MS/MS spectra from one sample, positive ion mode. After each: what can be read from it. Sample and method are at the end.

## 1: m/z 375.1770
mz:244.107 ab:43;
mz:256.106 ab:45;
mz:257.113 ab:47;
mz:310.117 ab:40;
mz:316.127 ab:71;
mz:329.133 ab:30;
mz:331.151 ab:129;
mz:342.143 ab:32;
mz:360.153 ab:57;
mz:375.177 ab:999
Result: Ion C16H27N2O8+, likely [M+H]+ of C16H26N2O8; structure open. Estimated probability 0.88. Observed at 118 s.
Peak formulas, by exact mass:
  375.177: C16H27N2O8+ (precursor)
  360.153: C15H24N2O8+•
  342.143: C15H22N2O7+•
  331.151: C14H23N2O7+ (loss of C2H4O)
  316.127: C13H20N2O7+•
  310.117: C14H18N2O6+•
  257.113: C11H17N2O5+
  256.106: C8H18NO8+
  244.107: C10H16N2O5+•

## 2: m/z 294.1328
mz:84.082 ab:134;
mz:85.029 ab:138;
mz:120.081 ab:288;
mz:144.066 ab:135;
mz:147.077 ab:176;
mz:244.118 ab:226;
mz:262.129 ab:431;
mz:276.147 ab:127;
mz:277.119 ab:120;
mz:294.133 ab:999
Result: Small ions: 147.077 C5H11N2O3+, 144.066 C6H10NO3+, 120.081 C8H10N+, 85.029 C4H5O2+, 84.082 C5H10N+. Possible markers: 120.081 (phenylalanine immonium), 84.082 (lysine or pipecolate immonium). Observed at 120 s.

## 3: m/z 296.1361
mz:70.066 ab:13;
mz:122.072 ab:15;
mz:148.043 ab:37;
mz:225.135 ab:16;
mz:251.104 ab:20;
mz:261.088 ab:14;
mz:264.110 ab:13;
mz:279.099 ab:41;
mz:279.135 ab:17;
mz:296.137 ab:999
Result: Precursor loses CH4O to 264.110. Small ions: 70.066 C4H8N+. Possible markers: 70.066 (proline immonium). Observed at 121 s.

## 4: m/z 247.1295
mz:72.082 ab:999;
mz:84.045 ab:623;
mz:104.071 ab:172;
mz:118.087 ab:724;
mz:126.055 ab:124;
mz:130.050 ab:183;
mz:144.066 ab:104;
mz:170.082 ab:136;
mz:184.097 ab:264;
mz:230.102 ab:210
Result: Tentatively gamma-glutamylvaline, CC(C)C(NC(=O)CCC(N)C(=O)O)C(=O)O (C10H18N2O5, [M+H]+). Estimated probability 0.67. Observed at 121 s.
Structure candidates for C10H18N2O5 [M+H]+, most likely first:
  gamma-glutamylvaline, CC(C)C(NC(=O)CCC(N)C(=O)O)C(=O)O (67%)
  2-amino-5-[[(1S)-1-carboxybutyl]amino]-5-oxopentanoic acid, CCCC(NC(=O)CCC(N)C(=O)O)C(=O)O (4%)
  other (29%)
Peak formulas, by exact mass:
  230.102: C10H16NO5+ (loss of NH3)
  184.097: C9H14NO3+ (loss of CH5NO2)
  170.082: C8H12NO3+ (loss of C2H7NO2)
  144.066: C6H10NO3+
  130.050: C5H8NO3+
  126.055: C6H8NO2+
  118.087: C5H12NO2+
  104.071: C4H10NO2+
  84.045: C4H6NO+
  72.082: C4H10N+

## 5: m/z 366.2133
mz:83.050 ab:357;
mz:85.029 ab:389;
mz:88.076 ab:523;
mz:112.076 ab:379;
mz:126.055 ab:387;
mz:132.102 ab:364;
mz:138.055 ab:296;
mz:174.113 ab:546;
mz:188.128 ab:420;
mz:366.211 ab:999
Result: Ranked ion formulas (unconfirmed): C16H32NO8+, score 0.73. Under C16H32NO8+: assigned ions: 188.128 C9H18NO3+, 174.113 C8H16NO3+, 85.029 C4H5O2+, 83.050 C5H7O+. Observed at 122 s.

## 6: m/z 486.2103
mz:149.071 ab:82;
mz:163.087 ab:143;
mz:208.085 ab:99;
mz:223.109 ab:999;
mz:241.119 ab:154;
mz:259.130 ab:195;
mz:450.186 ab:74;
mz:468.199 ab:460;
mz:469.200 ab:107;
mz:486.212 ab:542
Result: Tentative composition C21H32N3O10+. Estimated probability 0.59. Observed at 125 s.
Peak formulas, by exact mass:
  486.212: C21H32N3O10+ (precursor)
  468.199: C21H30N3O9+ (loss of H2O)
  450.186: C21H28N3O8+ (loss of 2 H2O)
  259.130: C11H19N2O5+
  241.119: C11H17N2O4+
  223.109: C11H15N2O3+
  163.087: C9H11N2O+
  149.071: C8H9N2O+

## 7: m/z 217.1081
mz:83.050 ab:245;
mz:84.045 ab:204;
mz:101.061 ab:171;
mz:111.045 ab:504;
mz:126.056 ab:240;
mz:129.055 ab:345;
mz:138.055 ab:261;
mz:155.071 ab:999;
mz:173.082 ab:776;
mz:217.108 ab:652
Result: Tentatively Lactone G (AA-DEG), O=C1CCCCC(=O)OCCOCCO1 or a related isomer (C10H16O5, [M+H]+). Estimated probability 0.60. Observed at 127 s.
Structure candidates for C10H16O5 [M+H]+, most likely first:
  Lactone G (AA-DEG), O=C1CCCCC(=O)OCCOCCO1 (35%)
  other (65%)
Peak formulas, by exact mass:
  217.108: C10H17O5+ (precursor)
  173.082: C8H13O4+ (loss of C2H4O)
  155.071: C8H11O3+ (loss of C2H6O2)
  129.055: C6H9O3+ (loss of C4H8O2)
  111.045: C6H7O2+
  101.061: C5H9O2+
  83.050: C5H7O+

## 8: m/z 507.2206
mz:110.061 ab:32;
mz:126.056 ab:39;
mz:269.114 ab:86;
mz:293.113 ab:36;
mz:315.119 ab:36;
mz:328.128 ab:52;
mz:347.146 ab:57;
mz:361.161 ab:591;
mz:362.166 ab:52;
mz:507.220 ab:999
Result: Tentative composition C21H35N2O12+. Estimated probability 0.88. Observed at 129 s.
Peak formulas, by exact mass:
  507.220: C21H35N2O12+ (precursor)
  361.161: C15H25N2O8+
  347.146: C14H23N2O8+
  315.119: C13H19N2O7+
  269.114: C12H17N2O5+
  126.056: C6H8NO2+
  110.061: C6H8NO+

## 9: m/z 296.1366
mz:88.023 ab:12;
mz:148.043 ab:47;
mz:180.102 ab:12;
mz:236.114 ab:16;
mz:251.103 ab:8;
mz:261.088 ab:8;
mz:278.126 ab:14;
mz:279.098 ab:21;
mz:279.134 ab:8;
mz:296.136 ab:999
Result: Precursor loses H2O to 278.126. Observed at 131 s.

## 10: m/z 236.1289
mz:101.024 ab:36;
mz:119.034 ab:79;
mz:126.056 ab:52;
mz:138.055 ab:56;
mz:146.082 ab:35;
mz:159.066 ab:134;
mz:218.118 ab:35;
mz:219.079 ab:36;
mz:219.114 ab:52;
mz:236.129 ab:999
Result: Tentative composition C13H18NO3+. Estimated probability 0.88. Observed at 131 s.
Peak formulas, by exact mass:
  236.129: C13H18NO3+ (precursor)
  218.118: C13H16NO2+ (loss of H2O)
  146.082: C6H12NO3+ (loss of C7H6)
  138.055: C7H8NO2+ (loss of C6H10O)
  126.056: C6H8NO2+
  101.024: C4H5O3+

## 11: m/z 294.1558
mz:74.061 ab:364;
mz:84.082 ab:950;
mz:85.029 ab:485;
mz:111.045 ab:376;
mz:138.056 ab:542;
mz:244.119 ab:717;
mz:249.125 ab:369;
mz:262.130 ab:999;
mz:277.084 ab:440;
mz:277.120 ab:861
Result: Ion C12H24NO7+, likely [M+H]+ of C12H23NO7; structure open. Estimated probability 0.82. Observed at 131 s.
Peak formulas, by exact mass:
  262.130: C11H20NO6+ (loss of CH4O)
  244.119: C11H18NO5+ (loss of CH6O2)
  138.056: C7H8NO2+
  111.045: C6H7O2+
  85.029: C4H5O2+
  84.082: C5H10N+
  74.061: C3H8NO+

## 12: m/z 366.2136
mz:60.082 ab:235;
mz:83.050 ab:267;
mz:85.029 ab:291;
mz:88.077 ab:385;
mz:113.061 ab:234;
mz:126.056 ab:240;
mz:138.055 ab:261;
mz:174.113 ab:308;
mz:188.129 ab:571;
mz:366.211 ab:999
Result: Ion C16H32NO8+, likely [M+H]+ of C16H31NO8; structure open. Estimated probability 0.86. Observed at 132 s.
Peak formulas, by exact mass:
  366.211: C16H32NO8+ (precursor)
  188.129: C9H18NO3+
  174.113: C8H16NO3+
  138.055: C7H8NO2+
  126.056: C6H8NO2+
  113.061: C6H9O2+
  88.077: C4H10NO+
  85.029: C4H5O2+
  83.050: C5H7O+
  60.082: C3H10N+

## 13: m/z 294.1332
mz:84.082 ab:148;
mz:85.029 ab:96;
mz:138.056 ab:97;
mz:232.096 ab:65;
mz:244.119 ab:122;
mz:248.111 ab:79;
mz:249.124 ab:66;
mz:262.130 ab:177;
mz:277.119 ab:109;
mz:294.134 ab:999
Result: Tentative composition C15H20NO5+. This spectrum alone may not be enough to confirm it. Estimated probability 0.56. Observed at 133 s.
Peak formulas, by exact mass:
  294.134: C15H20NO5+ (precursor)
  244.119: C11H18NO5+ (loss of C4H2)
  138.056: C7H8NO2+
  85.029: C4H5O2+
  84.082: C5H10N+

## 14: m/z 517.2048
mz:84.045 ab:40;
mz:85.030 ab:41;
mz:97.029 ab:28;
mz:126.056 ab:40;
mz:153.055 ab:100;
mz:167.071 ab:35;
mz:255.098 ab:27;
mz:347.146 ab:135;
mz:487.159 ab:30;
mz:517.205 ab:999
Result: Tentative composition C22H33N2O12+. This scan alone may not settle the call. Estimated probability 0.72. Observed at 134 s.
Peak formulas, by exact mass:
  517.205: C22H33N2O12+ (precursor)
  487.159: C20H27N2O12+ (loss of C2H6)
  347.146: C14H23N2O8+
  255.098: C11H15N2O5+
  167.071: C9H11O3+
  153.055: C8H9O3+
  126.056: C6H8NO2+
  97.029: C5H5O2+
  85.030: C4H5O2+
  84.045: C4H6NO+

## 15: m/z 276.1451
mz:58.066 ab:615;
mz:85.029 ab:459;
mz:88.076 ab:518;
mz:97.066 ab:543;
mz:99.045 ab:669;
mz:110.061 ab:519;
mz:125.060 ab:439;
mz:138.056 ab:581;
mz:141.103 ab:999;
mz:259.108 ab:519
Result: The ion is C12H22NO6+. Estimated probability 0.97. Observed at 135 s.
Peak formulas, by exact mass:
  138.056: C7H8NO2+
  125.060: C7H9O2+
  110.061: C6H8NO+
  99.045: C5H7O2+
  97.066: C6H9O+
  88.076: C4H10NO+
  85.029: C4H5O2+
  58.066: C3H8N+

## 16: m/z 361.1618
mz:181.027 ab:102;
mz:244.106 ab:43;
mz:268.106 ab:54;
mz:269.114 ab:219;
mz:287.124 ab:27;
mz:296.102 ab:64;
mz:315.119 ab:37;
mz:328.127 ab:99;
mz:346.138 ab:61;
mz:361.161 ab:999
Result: Ion C15H25N2O8+, likely [M+H]+ of C15H24N2O8; structure open. Estimated probability 0.83. Observed at 135 s.
Peak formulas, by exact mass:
  361.161: C15H25N2O8+ (precursor)
  346.138: C14H22N2O8+•
  328.127: C14H20N2O7+•
  315.119: C13H19N2O7+ (loss of C2H6O)
  296.102: C13H16N2O6+•
  287.124: C12H19N2O6+ (loss of C3H6O2)
  269.114: C12H17N2O5+ (loss of C3H8O3)
  268.106: C12H16N2O5+•
  244.106: C10H16N2O5+•

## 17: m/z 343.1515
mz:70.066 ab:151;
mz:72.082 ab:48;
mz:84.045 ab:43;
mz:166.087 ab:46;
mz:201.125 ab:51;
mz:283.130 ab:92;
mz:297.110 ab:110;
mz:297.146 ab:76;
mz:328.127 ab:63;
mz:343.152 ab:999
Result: Ion C15H23N2O7+, likely [M+H]+ of C15H22N2O7; structure open. Estimated probability 0.79. Observed at 138 s.
Peak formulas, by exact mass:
  343.152: C15H23N2O7+ (precursor)
  328.127: C14H20N2O7+•
  297.146: C14H21N2O5+ (loss of CH2O2)
  297.110: C13H17N2O6+ (loss of C2H6O)
  283.130: C13H19N2O5+ (loss of C2H4O2)
  201.125: C9H17N2O3+
  166.087: C9H12NO2+
  84.045: C4H6NO+
  72.082: C4H10N+
  70.066: C4H8N+

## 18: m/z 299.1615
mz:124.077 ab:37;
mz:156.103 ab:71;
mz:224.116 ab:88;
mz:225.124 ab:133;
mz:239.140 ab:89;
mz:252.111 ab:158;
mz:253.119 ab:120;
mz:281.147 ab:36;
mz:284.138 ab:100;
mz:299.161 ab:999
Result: Tentative composition C14H23N2O5+. Estimated probability 0.80. Observed at 138 s.
Peak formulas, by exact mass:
  299.161: C14H23N2O5+ (precursor)
  284.138: C13H20N2O5+•
  253.119: C12H17N2O4+ (loss of C2H6O)
  252.111: C12H16N2O4+•
  239.140: C12H19N2O3+ (loss of C2H4O2)
  225.124: C11H17N2O3+ (loss of C3H6O2)
  224.116: C11H16N2O3+•
  156.103: C8H14NO2+
  124.077: C7H10NO+

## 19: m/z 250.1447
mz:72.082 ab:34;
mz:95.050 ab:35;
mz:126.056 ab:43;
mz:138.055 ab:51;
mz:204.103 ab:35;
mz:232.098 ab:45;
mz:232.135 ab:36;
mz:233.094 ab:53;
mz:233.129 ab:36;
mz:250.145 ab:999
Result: Tentative composition C14H20NO3+. Estimated probability 0.72. Observed at 139 s.
Peak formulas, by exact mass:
  250.145: C14H20NO3+ (precursor)
  232.135: C14H18NO2+ (loss of H2O)
  204.103: C12H14NO2+ (loss of C2H6O)
  138.055: C7H8NO2+
  126.056: C6H8NO2+
  95.050: C6H7O+
  72.082: C4H10N+

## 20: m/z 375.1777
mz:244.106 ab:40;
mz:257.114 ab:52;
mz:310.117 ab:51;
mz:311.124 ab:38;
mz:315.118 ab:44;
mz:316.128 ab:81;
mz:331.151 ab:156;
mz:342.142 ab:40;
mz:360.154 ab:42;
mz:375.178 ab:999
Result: Ion C16H27N2O8+, likely [M+H]+ of C16H26N2O8; structure open. Estimated probability 0.89. Observed at 140 s.
Peak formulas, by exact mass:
  375.178: C16H27N2O8+ (precursor)
  360.154: C15H24N2O8+•
  342.142: C15H22N2O7+•
  331.151: C14H23N2O7+ (loss of C2H4O)
  316.128: C13H20N2O7+•
  315.118: C13H19N2O7+ (loss of C3H8O)
  311.124: C14H19N2O6+ (loss of C2H8O2)
  310.117: C14H18N2O6+•
  257.114: C11H17N2O5+
  244.106: C10H16N2O5+•

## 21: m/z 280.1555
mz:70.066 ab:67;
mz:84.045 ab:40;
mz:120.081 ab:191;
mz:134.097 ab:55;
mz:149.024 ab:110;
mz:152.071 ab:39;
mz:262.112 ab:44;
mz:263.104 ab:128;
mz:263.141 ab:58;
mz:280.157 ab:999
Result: Tentative composition C15H22NO4+. Estimated probability 0.86. Observed at 141 s.
Peak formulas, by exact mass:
  280.157: C15H22NO4+ (precursor)
  152.071: C8H10NO2+
  149.024: C8H5O3+
  134.097: C9H12N+
  120.081: C8H10N+
  84.045: C4H6NO+
  70.066: C4H8N+

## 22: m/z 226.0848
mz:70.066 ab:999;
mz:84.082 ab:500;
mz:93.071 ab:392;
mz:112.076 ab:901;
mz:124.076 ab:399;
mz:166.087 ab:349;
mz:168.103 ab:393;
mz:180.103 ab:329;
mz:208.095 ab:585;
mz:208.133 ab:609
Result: Small ions: 93.071 C7H9+, 84.082 C5H10N+, 70.066 C4H8N+. Possible markers: 84.082 (lysine or pipecolate immonium), 70.066 (proline immonium). Observed at 141 s.

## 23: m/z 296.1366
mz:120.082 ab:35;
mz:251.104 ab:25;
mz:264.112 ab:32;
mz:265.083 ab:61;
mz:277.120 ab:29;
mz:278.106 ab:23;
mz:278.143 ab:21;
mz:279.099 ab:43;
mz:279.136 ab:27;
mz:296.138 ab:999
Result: Precursor loses CH4O to 264.112. Small ions: 120.082 C8H10N+. Possible markers: 120.082 (phenylalanine immonium). Observed at 142 s.

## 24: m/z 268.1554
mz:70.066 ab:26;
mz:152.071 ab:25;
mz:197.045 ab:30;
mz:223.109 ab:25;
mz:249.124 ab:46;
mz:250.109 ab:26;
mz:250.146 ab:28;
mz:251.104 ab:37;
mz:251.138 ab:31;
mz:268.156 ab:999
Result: Tentative composition C14H22NO4+. Estimated probability 0.64. Observed at 142 s.
Peak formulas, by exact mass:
  268.156: C14H22NO4+ (precursor)
  250.146: C14H20NO3+ (loss of H2O)
  152.071: C8H10NO2+
  70.066: C4H8N+

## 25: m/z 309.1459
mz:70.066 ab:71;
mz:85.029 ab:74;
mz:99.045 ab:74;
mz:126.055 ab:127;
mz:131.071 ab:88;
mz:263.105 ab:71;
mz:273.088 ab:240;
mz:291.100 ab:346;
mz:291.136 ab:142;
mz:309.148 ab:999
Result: Precursor loses H2O to 291.136, C2H6O to 263.105. Small ions: 85.029 C4H5O2+, 70.066 C4H8N+. Possible markers: 70.066 (proline immonium). Observed at 143 s.

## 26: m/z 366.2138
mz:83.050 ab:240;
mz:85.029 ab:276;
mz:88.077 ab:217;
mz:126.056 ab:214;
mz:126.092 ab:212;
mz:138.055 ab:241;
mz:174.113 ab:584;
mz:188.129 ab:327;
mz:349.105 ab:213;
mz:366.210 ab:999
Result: Ranked ion formulas (unconfirmed): C16H32NO8+, score 0.63. Under C16H32NO8+: assigned ions: 188.129 C9H18NO3+, 174.113 C8H16NO3+, 85.029 C4H5O2+, 83.050 C5H7O+. Observed at 143 s.

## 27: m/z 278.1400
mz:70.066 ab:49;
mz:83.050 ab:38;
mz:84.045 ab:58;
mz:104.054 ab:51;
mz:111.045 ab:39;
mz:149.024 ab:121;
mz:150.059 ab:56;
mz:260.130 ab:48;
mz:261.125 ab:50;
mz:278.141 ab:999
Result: Tentative composition C15H20NO4+. Estimated probability 0.88. Observed at 145 s.
Peak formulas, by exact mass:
  278.141: C15H20NO4+ (precursor)
  260.130: C15H18NO3+ (loss of H2O)
  149.024: C8H5O3+
  111.045: C6H7O2+
  84.045: C4H6NO+
  83.050: C5H7O+
  70.066: C4H8N+

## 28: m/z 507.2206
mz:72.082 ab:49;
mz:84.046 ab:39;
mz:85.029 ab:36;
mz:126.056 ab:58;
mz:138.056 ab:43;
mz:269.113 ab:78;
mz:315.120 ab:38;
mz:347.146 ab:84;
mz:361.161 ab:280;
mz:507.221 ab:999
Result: Tentative composition C21H35N2O12+. Estimated probability 0.88. Observed at 146 s.
Peak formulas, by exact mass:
  507.221: C21H35N2O12+ (precursor)
  361.161: C15H25N2O8+
  347.146: C14H23N2O8+
  315.120: C13H19N2O7+
  269.113: C12H17N2O5+
  138.056: C7H8NO2+
  126.056: C6H8NO2+
  85.029: C4H5O2+
  84.046: C4H6NO+
  72.082: C4H10N+

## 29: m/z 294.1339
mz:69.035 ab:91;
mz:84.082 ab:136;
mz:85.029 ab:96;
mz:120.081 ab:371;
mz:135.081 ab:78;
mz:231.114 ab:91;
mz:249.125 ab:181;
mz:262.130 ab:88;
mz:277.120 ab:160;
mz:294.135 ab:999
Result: Tentative composition C15H20NO5+. Estimated probability 0.64. Observed at 147 s.
Peak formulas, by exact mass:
  294.135: C15H20NO5+ (precursor)
  135.081: C9H11O+
  120.081: C8H10N+
  85.029: C4H5O2+
  84.082: C5H10N+
  69.035: C4H5O+

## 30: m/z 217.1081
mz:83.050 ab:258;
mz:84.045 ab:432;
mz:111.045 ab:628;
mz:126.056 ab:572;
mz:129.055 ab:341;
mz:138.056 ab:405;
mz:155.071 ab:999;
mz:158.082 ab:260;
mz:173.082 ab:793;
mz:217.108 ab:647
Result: Tentative composition C9H14N4NaO+. Observed at 148 s.

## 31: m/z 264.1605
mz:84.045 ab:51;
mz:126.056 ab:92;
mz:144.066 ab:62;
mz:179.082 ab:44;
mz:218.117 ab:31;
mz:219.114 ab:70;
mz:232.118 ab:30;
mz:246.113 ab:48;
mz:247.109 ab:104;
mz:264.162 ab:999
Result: The ion is C15H22NO3+. Estimated probability 0.92. Observed at 148 s.
Peak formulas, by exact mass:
  264.162: C15H22NO3+ (precursor)
  218.117: C13H16NO2+ (loss of C2H6O)
  144.066: C6H10NO3+
  126.056: C6H8NO2+
  84.045: C4H6NO+

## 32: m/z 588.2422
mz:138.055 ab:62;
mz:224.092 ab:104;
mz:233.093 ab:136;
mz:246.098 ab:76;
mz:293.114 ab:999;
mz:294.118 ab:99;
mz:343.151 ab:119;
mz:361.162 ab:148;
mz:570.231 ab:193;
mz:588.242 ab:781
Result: Precursor loses H2O to 570.231. Ranked ion formulas (unconfirmed): C23H43NO14P+, score 0.42; C28H39NNaO11+, score 0.40; C25H38N3O13+, score 0.15. Observed at 149 s.

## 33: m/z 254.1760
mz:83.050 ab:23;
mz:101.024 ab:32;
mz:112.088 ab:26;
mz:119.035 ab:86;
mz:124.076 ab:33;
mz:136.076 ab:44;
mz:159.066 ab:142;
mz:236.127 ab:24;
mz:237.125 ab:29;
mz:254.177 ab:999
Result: Tentative composition C14H24NO3+. Observed at 149 s.

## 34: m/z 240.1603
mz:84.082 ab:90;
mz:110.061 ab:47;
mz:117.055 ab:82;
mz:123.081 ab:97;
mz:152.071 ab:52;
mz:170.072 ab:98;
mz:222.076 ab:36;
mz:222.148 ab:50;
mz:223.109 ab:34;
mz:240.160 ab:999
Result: Ion C13H22NO3+, likely [M+H]+ of C13H21NO3; structure open. Estimated probability 0.83. Observed at 150 s.
Peak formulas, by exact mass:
  240.160: C13H22NO3+ (precursor)
  222.148: C13H20NO2+ (loss of H2O)
  152.071: C8H10NO2+ (loss of C5H12O)
  117.055: C5H9O3+
  110.061: C6H8NO+
  84.082: C5H10N+

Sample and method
Listed for the study as a whole: Synechococcus, environmental samples
MS platform: Q Exactive
Method: Pos mode, MS2
Dataset: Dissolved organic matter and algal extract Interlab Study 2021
